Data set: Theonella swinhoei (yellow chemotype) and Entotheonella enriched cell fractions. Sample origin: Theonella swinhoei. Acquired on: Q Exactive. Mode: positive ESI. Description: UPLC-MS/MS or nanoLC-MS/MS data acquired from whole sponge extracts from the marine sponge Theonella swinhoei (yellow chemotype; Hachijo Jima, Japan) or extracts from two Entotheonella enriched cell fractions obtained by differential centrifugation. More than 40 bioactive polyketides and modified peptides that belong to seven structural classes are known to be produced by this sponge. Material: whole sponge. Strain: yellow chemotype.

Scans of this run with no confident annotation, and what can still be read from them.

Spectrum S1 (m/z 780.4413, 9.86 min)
70.066 201 C4H8N+
95.086 87 C7H11+
107.050 93 C7H7O+
112.087 124 C5H10N3+
125.097 106 C8H13O+
133.065 122 C9H9O+
135.081 132 C9H11O+
158.093 172 C6H12N3O2+
163.075 246 C10H11O2+
175.119 999 C6H15N4O2+
180.102 197 C10H14NO2+
181.086 517 C10H13O3+
198.113 93 C10H16NO3+
485.277 132
503.286 175 C25H43O10+
520.313 398
521.302 316 C28H43NO8+•
522.301 105 C18H44N5O12+
594.314 256 C28H44N5O9+
595.314 107
718.403 122 C36H56N5O10+
748.416 152 C37H58N5O11+
ID: [M+H]+ of C38H61N5O12; a weak lead is 13-des-O-methylonnamide A, C=C1CC(OC)(C(O)C(=O)NC2OCOC3C2OC(CC(O)CCCC=CC=CC=CC(=O)NC(CCCNC(=N)N)C(=O)O)C(C)(C)C3O)OC(C)C1C or something close to it. (p = 0.51).
Possible structures for C38H61N5O12 [M+H]+ (probability): 13-des-O-methylonnamide A, C=C1CC(OC)(C(O)C(=O)NC2OCOC3C2OC(CC(O)CCCC=CC=CC=CC(=O)NC(CCCNC(=N)N)C(=O)O)C(C)(C)C3O)OC(C)C1C 0.04; icadamide C, C=C1CC(OC)(C(O)C(=O)NC2OCOC3C2OC(CC(C=CCC=CC=CC(=O)NC(CCCNC(=N)N)C(=O)O)OC)C(C)(C)C3OC)OC(C)C1C 0.04; pseudoonnamide A, C=C1CC(O)(C(O)C(=O)NC2OCOC3C2OC(CC(O)CCCC=CC=CC=CC(=O)NC(CCCNC(=N)N)C(=O)O)C(C)(C)C3OC)OC(C)C1C 0.03; not listed 0.89

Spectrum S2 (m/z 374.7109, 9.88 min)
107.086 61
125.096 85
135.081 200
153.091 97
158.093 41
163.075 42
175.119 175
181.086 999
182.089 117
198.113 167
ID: Fragments with one fitting formula: 135.081 C9H11O+, 125.096 C8H13O+, 107.086 C8H11+.

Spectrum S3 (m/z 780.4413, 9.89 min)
60.056 92
70.066 216 C4H8N+
95.086 115 C7H11+
107.086 96 C8H11+
112.087 122 C5H10N3+
125.097 95 C8H13O+
133.065 142 C9H9O+
135.081 135 C9H11O+
158.093 201 C6H12N3O2+
163.075 228 C10H11O2+
175.119 999 C6H15N4O2+
180.102 146 C10H14NO2+
181.086 501 C10H13O3+
421.280 102
485.276 159
503.287 162
520.313 399
521.301 315
594.314 173 C28H44N5O9+
718.403 158 C36H56N5O10+
719.406 82
748.414 96 C37H58N5O11+
ID: [M+H]+ of C38H61N5O12; a weak lead is 13-des-O-methylonnamide A, C=C1CC(OC)(C(O)C(=O)NC2OCOC3C2OC(CC(O)CCCC=CC=CC=CC(=O)NC(CCCNC(=N)N)C(=O)O)C(C)(C)C3O)OC(C)C1C or something close to it. (p = 0.51).
Possible structures for C38H61N5O12 [M+H]+ (probability): 13-des-O-methylonnamide A, C=C1CC(OC)(C(O)C(=O)NC2OCOC3C2OC(CC(O)CCCC=CC=CC=CC(=O)NC(CCCNC(=N)N)C(=O)O)C(C)(C)C3O)OC(C)C1C 0.04; icadamide C, C=C1CC(OC)(C(O)C(=O)NC2OCOC3C2OC(CC(C=CCC=CC=CC(=O)NC(CCCNC(=N)N)C(=O)O)OC)C(C)(C)C3OC)OC(C)C1C 0.04; pseudoonnamide A, C=C1CC(O)(C(O)C(=O)NC2OCOC3C2OC(CC(O)CCCC=CC=CC=CC(=O)NC(CCCNC(=N)N)C(=O)O)C(C)(C)C3OC)OC(C)C1C 0.03; not listed 0.89

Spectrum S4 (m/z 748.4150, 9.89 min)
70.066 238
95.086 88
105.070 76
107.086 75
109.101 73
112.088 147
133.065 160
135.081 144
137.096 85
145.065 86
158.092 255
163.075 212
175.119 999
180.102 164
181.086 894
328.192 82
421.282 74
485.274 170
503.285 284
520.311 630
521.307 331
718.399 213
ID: Fragments with one fitting formula: 135.081 C9H11O+, 112.088 C5H10N3+, 109.101 C8H13+, 107.086 C8H11+, 105.070 C8H9+, 95.086 C7H11+, 70.066 C4H8N+. Commonly read as 70.066 (proline immonium), though other structures fit.

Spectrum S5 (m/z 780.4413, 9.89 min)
70.066 241 C4H8N+
95.087 91 C7H11+
112.087 131 C5H10N3+
125.096 103 C8H13O+
133.065 166 C9H9O+
135.081 166 C9H11O+
153.091 90 C9H13O2+
158.093 230 C6H12N3O2+
163.076 198 C10H11O2+
175.119 999 C6H15N4O2+
180.102 143 C10H14NO2+
181.086 547 C10H13O3+
192.102 92
421.282 174
485.275 143
503.287 186
520.313 411
521.302 269 C28H43NO8+•
564.302 91 C26H46NO12+
594.312 124 C25H46N4O12+•
718.401 181
719.404 101 C37H57N3O11+•
ID: [M+H]+ of C38H61N5O12; a weak lead is 13-des-O-methylonnamide A, C=C1CC(OC)(C(O)C(=O)NC2OCOC3C2OC(CC(O)CCCC=CC=CC=CC(=O)NC(CCCNC(=N)N)C(=O)O)C(C)(C)C3O)OC(C)C1C or something close to it. (p = 0.51).
Possible structures for C38H61N5O12 [M+H]+ (probability): 13-des-O-methylonnamide A, C=C1CC(OC)(C(O)C(=O)NC2OCOC3C2OC(CC(O)CCCC=CC=CC=CC(=O)NC(CCCNC(=N)N)C(=O)O)C(C)(C)C3O)OC(C)C1C 0.04; icadamide C, C=C1CC(OC)(C(O)C(=O)NC2OCOC3C2OC(CC(C=CCC=CC=CC(=O)NC(CCCNC(=N)N)C(=O)O)OC)C(C)(C)C3OC)OC(C)C1C 0.04; pseudoonnamide A, C=C1CC(O)(C(O)C(=O)NC2OCOC3C2OC(CC(O)CCCC=CC=CC=CC(=O)NC(CCCNC(=N)N)C(=O)O)C(C)(C)C3OC)OC(C)C1C 0.03; not listed 0.89

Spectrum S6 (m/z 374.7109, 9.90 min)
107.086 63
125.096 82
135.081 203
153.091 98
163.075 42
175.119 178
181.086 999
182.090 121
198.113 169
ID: Fragments with one fitting formula: 135.081 C9H11O+, 125.096 C8H13O+, 107.086 C8H11+.

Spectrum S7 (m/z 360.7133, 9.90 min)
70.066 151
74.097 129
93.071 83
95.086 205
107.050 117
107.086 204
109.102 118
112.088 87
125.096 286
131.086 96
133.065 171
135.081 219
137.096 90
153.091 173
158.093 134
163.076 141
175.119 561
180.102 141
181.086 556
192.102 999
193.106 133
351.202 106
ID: Fragments with one fitting formula: 158.093 C6H12N3O2+, 137.096 C9H13O+, 135.081 C9H11O+, 131.086 C10H11+, 125.096 C8H13O+, 112.088 C5H10N3+, 109.102 C8H13+, 107.086 C8H11+, 107.050 C7H7O+, 95.086 C7H11+, 93.071 C7H9+, 74.097 C4H12N+, 70.066 C4H8N+. Commonly read as 70.066 (proline immonium), though other structures fit.

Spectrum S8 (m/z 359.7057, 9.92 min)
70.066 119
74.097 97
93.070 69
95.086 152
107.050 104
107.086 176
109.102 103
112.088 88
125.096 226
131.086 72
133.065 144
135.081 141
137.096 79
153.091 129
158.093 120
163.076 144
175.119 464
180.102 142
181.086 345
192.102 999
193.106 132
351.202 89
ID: Fragments with one fitting formula: 158.093 C6H12N3O2+, 137.096 C9H13O+, 135.081 C9H11O+, 131.086 C10H11+, 125.096 C8H13O+, 112.088 C5H10N3+, 109.102 C8H13+, 107.086 C8H11+, 107.050 C7H7O+, 95.086 C7H11+, 93.070 C7H9+, 74.097 C4H12N+, 70.066 C4H8N+.

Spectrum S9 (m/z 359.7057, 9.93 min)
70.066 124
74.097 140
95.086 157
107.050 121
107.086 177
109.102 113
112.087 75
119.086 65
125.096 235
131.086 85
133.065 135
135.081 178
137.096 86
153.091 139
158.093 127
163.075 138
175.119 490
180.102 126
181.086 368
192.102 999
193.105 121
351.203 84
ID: Fragments with one fitting formula: 158.093 C6H12N3O2+, 131.086 C10H11+, 125.096 C8H13O+, 119.086 C9H11+, 112.087 C5H10N3+, 109.102 C8H13+, 107.086 C8H11+, 107.050 C7H7O+, 95.086 C7H11+, 74.097 C4H12N+, 70.066 C4H8N+.

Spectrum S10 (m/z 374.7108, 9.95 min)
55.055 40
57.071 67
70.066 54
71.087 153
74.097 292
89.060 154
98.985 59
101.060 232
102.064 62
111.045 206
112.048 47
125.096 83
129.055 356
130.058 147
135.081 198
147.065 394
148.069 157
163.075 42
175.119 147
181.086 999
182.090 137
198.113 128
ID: Fragments with one fitting formula: 135.081 C9H11O+, 129.055 C6H9O3+, 125.096 C8H13O+, 111.045 C6H7O2+, 101.060 C5H9O2+, 89.060 C4H9O2+, 74.097 C4H12N+, 70.066 C4H8N+, 57.071 C4H9+. Commonly read as 89.060 (polyethylene glycol unit), though other structures fit.

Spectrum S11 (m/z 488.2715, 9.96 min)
73.029 999 C3H5O2+
89.060 271 C4H9O2+
133.086 103 C6H13O3+
ID: Tentative composition C20H42NO12+. (p = 0.59).
Possible structures for C20H38O12 [M+NH4]+ (probability): O=COCCOCCOCCOCCOCCOCCOCCOCCOCCOC=O (in silico) 0.12; O=C(O)CCOCCOCCOCCOCCOCCOCCOCCOCCC(=O)O 0.07; not listed 0.81

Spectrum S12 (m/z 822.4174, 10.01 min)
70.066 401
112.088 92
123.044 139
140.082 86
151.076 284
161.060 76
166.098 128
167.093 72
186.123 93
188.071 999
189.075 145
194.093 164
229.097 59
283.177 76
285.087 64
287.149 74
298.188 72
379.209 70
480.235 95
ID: Fragments with one fitting formula: 166.098 C8H12N3O+, 140.082 C6H10N3O+, 123.044 C7H7O2+, 112.088 C5H10N3+, 70.066 C4H8N+. Commonly read as 70.066 (proline immonium), though other structures fit.

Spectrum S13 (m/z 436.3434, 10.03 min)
57.071 114 C4H9+
71.086 136 C5H11+
149.023 999 C8H5O3+
150.027 85
167.034 68 C8H7O4+
ID: C26H46NO4+; most likely C26H42O4 as [M+NH4]+. No structure assigned. Likely class: Benzene and substituted derivatives. (p = 0.91).
Possible structures for C26H42O4 [M+NH4]+ (probability): Dinonyl phthalate, CCCCCCCCCOC(=O)c1ccccc1C(=O)OCCCCCCCCC 0.11; Octyl decyl phthalate, CCCCCCCCCCOC(=O)c1ccccc1C(=O)OCCCCCCCC 0.05; 1-O-heptyl 2-O-undecyl benzene-1,2-dicarboxylate, CCCCCCCCCCCOC(=O)c1ccccc1C(=O)OCCCCCCC 0.04; bis(2-ethylheptyl) benzene-1,2-dicarboxylate, CCCCCC(CC)COC(=O)c1ccccc1C(=O)OCC(CC)CCCCC 0.03; not listed 0.77

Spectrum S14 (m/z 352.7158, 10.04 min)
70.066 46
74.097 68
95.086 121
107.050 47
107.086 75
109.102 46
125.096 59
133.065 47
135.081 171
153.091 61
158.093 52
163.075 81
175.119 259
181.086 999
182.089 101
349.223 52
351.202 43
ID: Fragments with one fitting formula: 135.081 C9H11O+, 125.096 C8H13O+, 107.086 C8H11+, 95.086 C7H11+, 74.097 C4H12N+.

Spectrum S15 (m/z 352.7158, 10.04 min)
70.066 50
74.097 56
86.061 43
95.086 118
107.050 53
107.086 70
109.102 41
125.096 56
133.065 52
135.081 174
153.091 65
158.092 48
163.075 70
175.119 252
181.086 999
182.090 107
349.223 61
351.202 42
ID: Fragments with one fitting formula: 125.096 C8H13O+, 107.086 C8H11+, 107.050 C7H7O+, 95.086 C7H11+, 74.097 C4H12N+, 70.066 C4H8N+.
